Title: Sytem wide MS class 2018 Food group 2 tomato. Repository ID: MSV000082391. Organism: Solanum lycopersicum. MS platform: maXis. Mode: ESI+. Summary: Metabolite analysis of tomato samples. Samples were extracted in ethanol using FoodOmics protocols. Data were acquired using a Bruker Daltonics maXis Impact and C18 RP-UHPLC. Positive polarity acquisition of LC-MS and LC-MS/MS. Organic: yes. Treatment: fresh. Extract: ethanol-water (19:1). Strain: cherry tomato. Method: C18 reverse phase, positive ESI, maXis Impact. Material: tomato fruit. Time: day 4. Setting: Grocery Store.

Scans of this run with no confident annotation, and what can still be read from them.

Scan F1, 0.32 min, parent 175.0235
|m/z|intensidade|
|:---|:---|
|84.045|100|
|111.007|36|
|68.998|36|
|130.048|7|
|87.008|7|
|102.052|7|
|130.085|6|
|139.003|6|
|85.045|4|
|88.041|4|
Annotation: The ion is C6H7O6+. Some main peaks are unassigned, so the spectrum may be mixed.

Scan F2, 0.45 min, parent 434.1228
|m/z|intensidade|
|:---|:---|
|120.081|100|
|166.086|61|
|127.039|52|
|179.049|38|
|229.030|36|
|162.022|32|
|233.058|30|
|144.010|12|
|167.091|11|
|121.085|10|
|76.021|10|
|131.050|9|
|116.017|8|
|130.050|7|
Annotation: By mass alone: 130.050 C5H8NO3+, 120.081 C8H10N+. Commonly read as 120.081 (phenylalanine immonium), though other structures fit.

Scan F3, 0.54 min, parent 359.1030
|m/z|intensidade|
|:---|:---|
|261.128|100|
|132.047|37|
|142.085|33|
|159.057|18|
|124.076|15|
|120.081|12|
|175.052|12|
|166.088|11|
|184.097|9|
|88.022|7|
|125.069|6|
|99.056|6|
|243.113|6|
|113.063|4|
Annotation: Likely Phosphopantetheine, CC(C)(COP(=O)(O)O)C(O)C(=O)NCCC(=O)NCCS (C11H23N2O7PS, [M+H]+). Confidence 0.81.
Annotated peaks: 88.022 C3H6NS+ | 120.081 C8H10N+ | 124.076 C7H10NO+ | 132.047 C5H10NOS+ (*CCC(=O)NCCS) | 142.085 C7H12NO2+ | 175.052 C7H12O3P+ | 184.097 C9H14NO3+ | 261.128 C11H21N2O3S+ (*CC(C)(C)C(O)C(=O)NCCC(=O)NCCS)
Possible structures for C11H23N2O7PS [M+H]+ (probability): Phosphopantetheine, CC(C)(COP(=O)(O)O)C(O)C(=O)NCCC(=O)NCCS, p=0.81 | other, p=0.19

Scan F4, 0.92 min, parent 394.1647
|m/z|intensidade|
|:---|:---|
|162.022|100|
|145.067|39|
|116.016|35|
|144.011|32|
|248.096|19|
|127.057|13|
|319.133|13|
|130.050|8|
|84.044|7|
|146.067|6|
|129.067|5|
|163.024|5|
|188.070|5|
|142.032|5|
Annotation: [M+H]+ of C15H27N3O7S; a weak lead is CCCC(O)CSCC(NC(=O)CCC(N)C(=O)O)C(=O)NCC(=O)O or something close to it. Confidence 0.52.
Annotated peaks: 84.044 C4H6NO+ | 116.016 C4H6NOS+ | 127.057 C7H11S+ | 130.050 C5H8NO3+ | 142.032 C6H8NOS+ | 144.011 C5H6NO2S+ | 145.067 C7H13OS+ | 162.022 C5H8NO3S+ | 188.070 C11H10NO2+ | 248.096 C10H18NO4S+ | 319.133 C13H23N2O5S+ (loss of C2H5NO2)
Possible structures for C15H27N3O7S [M+H]+ (probability): NC(CCC(=O)NC(CSCCCCCO)C(=O)NCC(=O)O)C(=O)O, p=0.09 | CC(C)(CCO)SCC(NC(=O)CCC(N)C(=O)O)C(=O)NCC(=O)O, p=0.09 | CCCC(O)CSCC(NC(=O)CCC(N)C(=O)O)C(=O)NCC(=O)O, p=0.05 | other, p=0.77

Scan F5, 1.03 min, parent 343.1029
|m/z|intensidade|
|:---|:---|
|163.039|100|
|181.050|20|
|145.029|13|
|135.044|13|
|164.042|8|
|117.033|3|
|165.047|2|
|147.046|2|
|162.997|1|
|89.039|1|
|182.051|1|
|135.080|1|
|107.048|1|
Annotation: [M+H]+ of C15H18O9; a weak lead is Caffeic acid hexoside, O=C(C=Cc1ccc(O)c(O)c1)OC1OC(CO)C(O)C(O)C1O or something close to it. Confidence 0.60.
Annotated peaks: 135.044 C8H7O2+ | 145.029 C9H5O2+ | 163.039 C9H7O3+ | 181.050 C9H9O4+
Possible structures for C15H18O9 [M+H]+ (probability): Caffeic acid hexoside, O=C(C=Cc1ccc(O)c(O)c1)OC1OC(CO)C(O)C(O)C1O, p=0.60 | Caffeic acid 3-glucoside, O=C(O)C=Cc1ccc(O)c(OC2OC(CO)C(O)C(O)C2O)c1, p=0.04 | other, p=0.36

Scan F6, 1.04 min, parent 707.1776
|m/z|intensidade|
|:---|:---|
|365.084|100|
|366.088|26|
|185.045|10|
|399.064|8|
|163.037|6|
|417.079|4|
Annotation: [2M+Na]+ of C15H18O9; a weak lead is Caffeic acid hexoside, O=C(C=Cc1ccc(O)c(O)c1)OC1OC(CO)C(O)C(O)C1O or something close to it. Likely class: Cinnamic acids and derivatives. Another ion of the same compound would help confirm this. Confidence 0.55.
Annotated peaks: 163.037 C7H8NaO3+ | 185.045 C8H9O5+ | 365.084 C15H18NaO9+

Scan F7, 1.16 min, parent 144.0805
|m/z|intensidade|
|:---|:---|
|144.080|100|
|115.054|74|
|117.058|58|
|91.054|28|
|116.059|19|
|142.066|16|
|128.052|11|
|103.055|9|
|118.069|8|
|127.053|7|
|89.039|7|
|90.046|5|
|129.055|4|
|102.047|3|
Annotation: The ion is C10H10N+.

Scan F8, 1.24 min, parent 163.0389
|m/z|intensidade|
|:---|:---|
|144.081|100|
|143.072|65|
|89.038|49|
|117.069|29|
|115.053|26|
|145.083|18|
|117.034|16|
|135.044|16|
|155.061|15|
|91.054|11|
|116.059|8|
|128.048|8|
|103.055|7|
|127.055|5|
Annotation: Best ion formula, uncertain: C9H7O3+. Some main peaks are unassigned, so the spectrum may be mixed.

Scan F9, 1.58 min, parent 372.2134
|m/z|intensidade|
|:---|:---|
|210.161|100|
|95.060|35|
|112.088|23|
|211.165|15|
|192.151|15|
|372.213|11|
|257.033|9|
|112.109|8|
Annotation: C17H30N3O6+; most likely C17H29N3O6 as [M+H]+. No structure assigned. Confidence 0.80.
Annotated peaks: 95.060 C5H7N2+ | 192.151 C13H20O+• | 210.161 C11H20N3O+ | 372.213 C17H30N3O6+ precursor
Possible structures for C17H29N3O6 [M+H]+ (probability): CCCCCC(=O)NCCc1cncn1C1OC(CO)C(O)C(O)C1O (in silico), p=0.13 | other, p=0.87

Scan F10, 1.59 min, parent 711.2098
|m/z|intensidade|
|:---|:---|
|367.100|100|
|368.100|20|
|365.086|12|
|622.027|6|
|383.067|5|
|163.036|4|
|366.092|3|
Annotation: Best ion formula, uncertain: C30H40NaO18+. Another ion of the same compound would help confirm this. Confidence 0.56.
Annotated peaks: 163.036 C7H8NaO3+ | 365.086 C17H17O9+

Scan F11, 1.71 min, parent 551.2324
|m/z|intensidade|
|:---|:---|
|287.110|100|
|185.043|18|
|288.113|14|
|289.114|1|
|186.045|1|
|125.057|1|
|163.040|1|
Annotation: Best ion formula, uncertain: C22H40NaO14+. Confidence 0.70.
Annotated peaks: 185.043 C6H10NaO5+ | 287.110 C11H20NaO7+

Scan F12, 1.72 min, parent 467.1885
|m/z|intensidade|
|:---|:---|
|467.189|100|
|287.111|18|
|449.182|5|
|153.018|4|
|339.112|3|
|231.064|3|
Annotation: Best ion formula, uncertain: C21H32NaO10+. Confidence 0.77.
Annotated peaks: 153.018 C7H5O4+ | 231.064 C13H11O4+ | 467.189 C21H32NaO10+ precursor

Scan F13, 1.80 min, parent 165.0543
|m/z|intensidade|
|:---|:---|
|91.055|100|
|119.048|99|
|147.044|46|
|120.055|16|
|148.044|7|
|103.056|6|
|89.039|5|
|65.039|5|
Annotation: Best ion formula, uncertain: C9H9O3+. The call may need more than this one scan. Confidence 0.84.
Annotated peaks: 65.039 C5H5+ | 89.039 C7H5+ (loss of C2H4O3) | 91.055 C7H7+ (loss of C2H2O3) | 119.048 C8H7O+ (loss of CH2O2) | 147.044 C9H7O2+ (loss of H2O)

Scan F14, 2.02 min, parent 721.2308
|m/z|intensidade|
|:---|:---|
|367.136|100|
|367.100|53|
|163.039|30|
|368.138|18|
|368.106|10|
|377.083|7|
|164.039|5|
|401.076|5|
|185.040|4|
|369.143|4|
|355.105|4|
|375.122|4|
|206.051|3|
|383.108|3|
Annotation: C32H42NaO17+; most likely C32H42O17 as [M+Na]+. No structure assigned. This scan alone may not settle the call. Confidence 0.85.
Annotated peaks: 163.039 C9H7O3+ | 367.136 C16H24NaO8+ | 377.083 C16H18NaO9+ | 401.076 C9H21O17+

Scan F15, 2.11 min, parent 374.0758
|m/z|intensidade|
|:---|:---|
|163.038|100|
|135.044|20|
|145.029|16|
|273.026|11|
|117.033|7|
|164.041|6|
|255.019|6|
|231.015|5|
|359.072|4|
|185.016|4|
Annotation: No confident match or formula.

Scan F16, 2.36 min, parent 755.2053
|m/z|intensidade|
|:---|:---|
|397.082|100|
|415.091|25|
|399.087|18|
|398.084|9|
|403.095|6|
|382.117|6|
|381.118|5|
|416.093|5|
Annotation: Ranked ion formulas (unconfirmed): C33H39O20+ 0.45.

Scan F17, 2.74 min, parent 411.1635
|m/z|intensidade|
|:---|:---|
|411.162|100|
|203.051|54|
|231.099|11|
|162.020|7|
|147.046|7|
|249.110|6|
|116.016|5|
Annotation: Best ion formula, uncertain: C18H28NaO9+. This scan alone may not settle the call.

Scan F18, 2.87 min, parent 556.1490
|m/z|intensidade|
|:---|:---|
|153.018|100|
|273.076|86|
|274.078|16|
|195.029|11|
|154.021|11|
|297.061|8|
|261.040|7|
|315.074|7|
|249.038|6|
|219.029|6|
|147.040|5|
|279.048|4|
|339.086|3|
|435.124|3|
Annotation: Best ion formula, uncertain: C24H30NO12S+. Confidence 0.69.
Annotated peaks: 153.018 C7H5O4+ | 195.029 C9H7O5+ | 219.029 C11H7O5+ | 249.038 C16H9OS+ | 261.040 C13H9O6+ | 273.076 C15H13O5+ | 297.061 C13H13O8+ | 315.074 C10H19O9S+

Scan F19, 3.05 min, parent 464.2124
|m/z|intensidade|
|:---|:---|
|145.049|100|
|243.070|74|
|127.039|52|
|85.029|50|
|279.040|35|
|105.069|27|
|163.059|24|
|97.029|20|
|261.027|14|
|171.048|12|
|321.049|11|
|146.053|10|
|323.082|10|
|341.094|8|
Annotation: [M+NH4]+ of C20H30O11; a weak lead is OCC1OC(OCC2OC(OCCc3ccccc3)C(O)C(O)C2O)C(O)C(O)C1O or something close to it. Confidence 0.52.
Annotated peaks: 85.029 C4H5O2+ | 97.029 C5H5O2+ | 127.039 C6H7O3+ | 145.049 C6H9O4+ | 163.059 C6H11O5+ | 243.070 C7H15O9+
Possible structures for C20H30O11 [M+NH4]+ (probability): OCC1OC(OCC2OC(OCCc3ccccc3)C(O)C(O)C2O)C(O)C(O)C1O, p=0.26 | Phenethyl sophoroside, OCC1OC(OC2C(OCCc3ccccc3)OC(CO)C(O)C2O)C(O)C(O)C1O, p=0.05 | CC(OC1OC(COC2OC(CO)C(O)C(O)C2O)C(O)C(O)C1O)c1ccccc1, p=0.03 | other, p=0.66

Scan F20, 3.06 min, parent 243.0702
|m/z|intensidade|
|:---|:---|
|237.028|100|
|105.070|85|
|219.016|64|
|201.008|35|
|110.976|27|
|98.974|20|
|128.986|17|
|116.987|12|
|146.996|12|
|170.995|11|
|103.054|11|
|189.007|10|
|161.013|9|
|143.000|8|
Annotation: By mass alone: 105.070 C8H9+, 103.054 C8H7+.

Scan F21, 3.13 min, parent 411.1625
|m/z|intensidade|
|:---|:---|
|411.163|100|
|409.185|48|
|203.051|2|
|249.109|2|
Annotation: C18H28NaO9+; most likely C18H28O9 as [M+Na]+. No structure assigned.

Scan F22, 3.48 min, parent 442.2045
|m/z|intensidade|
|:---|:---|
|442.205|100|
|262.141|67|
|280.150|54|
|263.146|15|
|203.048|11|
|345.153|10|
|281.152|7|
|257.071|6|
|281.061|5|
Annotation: C19H33NNaO9+; most likely C19H33NO9 as [M+Na]+. No structure assigned. Confidence 0.80.
Annotated peaks: 262.141 C13H21NNaO3+ | 280.150 C13H23NNaO4+ | 345.153 C16H25O8+ (loss of C3H8NNaO) | 442.205 C19H33NNaO9+ precursor

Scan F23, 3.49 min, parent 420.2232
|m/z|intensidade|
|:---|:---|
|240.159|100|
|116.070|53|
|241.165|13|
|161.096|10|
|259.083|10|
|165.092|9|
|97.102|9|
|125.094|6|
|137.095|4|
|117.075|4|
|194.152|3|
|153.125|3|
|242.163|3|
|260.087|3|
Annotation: C19H34NO9+; most likely C19H33NO9 as [M+H]+. No structure assigned. This scan alone may not settle the call. Confidence 0.82.
Annotated peaks: 116.070 C5H10NO2+ | 137.095 C9H13O+ | 161.096 C11H13O+ | 165.092 C10H13O2+ | 240.159 C13H22NO3+

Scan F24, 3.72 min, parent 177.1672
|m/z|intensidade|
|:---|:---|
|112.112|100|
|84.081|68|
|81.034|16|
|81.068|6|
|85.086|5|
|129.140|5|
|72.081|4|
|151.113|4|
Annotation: Not annotated.

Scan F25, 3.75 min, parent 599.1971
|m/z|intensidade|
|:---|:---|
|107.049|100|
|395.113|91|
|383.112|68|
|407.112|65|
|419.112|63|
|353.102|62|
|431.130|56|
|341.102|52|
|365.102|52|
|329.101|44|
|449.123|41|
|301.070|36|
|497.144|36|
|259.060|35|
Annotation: Likely Phloretin + C-Hex, C-Hex, O=C(CCc1ccc(O)cc1)c1c(O)c(C2OC(CO)C(O)C(O)C2O)c(O)c(C2OC(CO)C(O)C(O)C2O)c1O (C27H34O15, [M+H]+). Likely class: Linear 1,3-diarylpropanoids. Confidence 0.76.
Annotated peaks: 107.049 C7H7O+ hydroxybenzyl | 259.060 C14H11O5+ | 301.070 C16H13O6+ | 329.101 C18H17O6+ | 341.102 C19H17O6+ | 419.112 C24H19O7+ | 449.123 C25H21O8+ | 497.144 C26H25O10+
Possible structures for C27H34O15 [M+H]+ (probability): Phloretin + C-Hex, C-Hex, O=C(CCc1ccc(O)cc1)c1c(O)c(C2OC(CO)C(O)C(O)C2O)c(O)c(C2OC(CO)C(O)C(O)C2O)c1O, p=0.76 | O=C(CCc1cc(C2OC(CO)C(O)C(O)C2O)c(O)c(C2OC(CO)C(O)C(O)C2O)c1)c1c(O)cc(O)cc1O, p=0.04 | other, p=0.20

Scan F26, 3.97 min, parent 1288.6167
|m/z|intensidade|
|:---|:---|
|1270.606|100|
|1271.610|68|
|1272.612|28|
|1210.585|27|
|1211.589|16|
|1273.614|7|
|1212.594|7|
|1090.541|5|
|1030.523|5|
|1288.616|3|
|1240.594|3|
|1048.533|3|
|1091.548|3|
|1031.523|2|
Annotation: Best ion formula, uncertain: C58H98NO30+. Another ion of the same compound would help confirm this. Confidence 0.88.
Annotated peaks: 1090.541 C52H84NO23+ | 1210.585 C56H92NO27+ (loss of C2H6O3) | 1211.589 C53H95O30+ (loss of C5H3N) | 1270.606 C58H96NO29+ (loss of H2O) | 1271.610 C58H97NO29+• | 1288.616 C58H98NO30+ precursor

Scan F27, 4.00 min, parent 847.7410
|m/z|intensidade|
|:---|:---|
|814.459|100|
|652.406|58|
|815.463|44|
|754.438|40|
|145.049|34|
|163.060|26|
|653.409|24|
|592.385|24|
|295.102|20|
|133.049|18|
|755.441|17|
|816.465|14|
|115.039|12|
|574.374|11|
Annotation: By mass alone: 115.039 C5H7O3+.

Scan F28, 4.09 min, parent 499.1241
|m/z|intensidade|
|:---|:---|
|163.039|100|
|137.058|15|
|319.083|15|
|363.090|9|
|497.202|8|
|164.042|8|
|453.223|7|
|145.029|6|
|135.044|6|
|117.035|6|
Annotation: [M+H-H2O]+ of C25H24O12; a weak lead is Isochlorogenic acid A, O=C(C=Cc1ccc(O)c(O)c1)OC1CC(O)(C(=O)O)CC(OC(=O)C=Cc2ccc(O)c(O)c2)C1O or something close to it. Another ion of the same compound would help confirm this. Confidence 0.50.
Annotated peaks: 135.044 C8H7O2+ | 145.029 C9H5O2+ | 163.039 C9H7O3+

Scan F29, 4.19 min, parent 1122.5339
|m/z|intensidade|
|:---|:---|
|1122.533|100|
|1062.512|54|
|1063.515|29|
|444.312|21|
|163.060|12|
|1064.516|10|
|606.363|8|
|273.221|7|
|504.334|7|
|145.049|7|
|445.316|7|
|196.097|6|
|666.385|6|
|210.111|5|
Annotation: Best ion formula, uncertain: C52H84NO25+. Confidence 0.52.
Annotated peaks: 145.049 C6H9O4+ | 163.060 C6H11O5+ | 196.097 C10H14NO3+ | 210.111 C11H16NO3+ | 273.221 C19H29O+ | 444.312 C27H42NO4+ | 504.334 C29H46NO6+ | 666.385 C35H56NO11+ | 1062.512 C50H80NO23+ (loss of C2H4O2) | 1063.515 C50H81NO23+• | 1122.533 C52H84NO25+ precursor
